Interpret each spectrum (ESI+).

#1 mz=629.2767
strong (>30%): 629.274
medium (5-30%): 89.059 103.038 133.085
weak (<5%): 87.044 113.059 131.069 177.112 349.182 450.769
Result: Fragments with one fitting formula: 133.085 C6H13O3+, 113.059 C6H9O2+, 103.038 C4H7O3+, 89.059 C4H9O2+, 87.044 C4H7O2+. Retention time: 5.5 min.

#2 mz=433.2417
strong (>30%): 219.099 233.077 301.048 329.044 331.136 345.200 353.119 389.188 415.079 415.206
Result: Best ion formula, uncertain: C21H37O9+. Another ion of the same compound would help confirm this. Retention time: 6.9 min.

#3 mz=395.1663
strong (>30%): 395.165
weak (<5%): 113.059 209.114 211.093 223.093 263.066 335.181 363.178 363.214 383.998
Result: Best ion formula, uncertain: C18H28NaO8+. Confidence 0.82. Retention time: 7.6 min.
Annotated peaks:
- 113.059 C6H9O2+
- 209.114 C10H18NaO3+ (C8H10O5 lost)
- 211.093 C9H16NaO4+ (C9H12O4 lost)
- 223.093 C10H16NaO4+ (C8H12O4 lost)
- 395.165 C18H28NaO8+ (precursor)

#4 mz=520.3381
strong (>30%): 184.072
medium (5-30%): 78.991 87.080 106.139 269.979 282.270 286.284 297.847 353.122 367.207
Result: Likely the lipid LPC 18:2 (C26H50NO7P, [M+H]+). Confidence 0.73. Retention time: 9.0 min.
Annotated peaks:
- 87.080 C5H11O+
- 184.072 C5H15NO4P+

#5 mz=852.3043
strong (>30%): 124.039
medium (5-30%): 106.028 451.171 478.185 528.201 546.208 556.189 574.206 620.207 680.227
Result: Neutral losses: C12H20O10 to 528.201. Fragments with one fitting formula: 124.039 C6H6NO2+. Retention time: 9.1 min.

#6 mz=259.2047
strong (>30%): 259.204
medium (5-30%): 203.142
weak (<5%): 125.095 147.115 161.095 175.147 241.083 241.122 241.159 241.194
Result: Best ion formula, uncertain: C18H27O+. Possibly formed in the source. Confidence 0.88. Retention time: 10.2 min.
Annotated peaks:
- 125.095 C8H13O+ (C10H14 lost)
- 147.115 C11H15+ (C7H12O lost)
- 161.095 C11H13O+ (C7H14 lost)
- 175.147 C13H19+ (C5H8O lost)
- 203.142 C14H19O+ (C4H8 lost)
- 241.194 C18H25+ (H2O lost)
- 259.204 C18H27O+ (precursor)

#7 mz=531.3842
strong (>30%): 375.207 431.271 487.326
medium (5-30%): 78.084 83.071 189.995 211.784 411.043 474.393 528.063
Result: Best ion formula, uncertain: C27H56NaO8+. Another ion of the same compound would help confirm this. Much of the strong signal is not assigned to this ion. Retention time: 11.5 min.

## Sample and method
Source given for the study: environmental samples
Instrument: LTQ Orbitrap Elite
Material: sea spray aerosol on filter
Title: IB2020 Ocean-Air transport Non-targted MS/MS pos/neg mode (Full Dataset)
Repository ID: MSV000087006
